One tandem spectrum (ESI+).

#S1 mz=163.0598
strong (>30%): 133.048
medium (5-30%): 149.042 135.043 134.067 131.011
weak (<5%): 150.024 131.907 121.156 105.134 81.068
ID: Precursor loses CH2O to 133.048. Ion formula probably C6H11O5+. This scan alone may not settle the call. Observed at 10.8 min.

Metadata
Sample origin: Homo sapiens
Acquired on: LTQ Orbitrap Velos (Thermo Scientific)
Study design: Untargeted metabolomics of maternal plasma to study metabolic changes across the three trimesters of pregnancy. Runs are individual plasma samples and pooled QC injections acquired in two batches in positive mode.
Material: maternal plasma
Dataset: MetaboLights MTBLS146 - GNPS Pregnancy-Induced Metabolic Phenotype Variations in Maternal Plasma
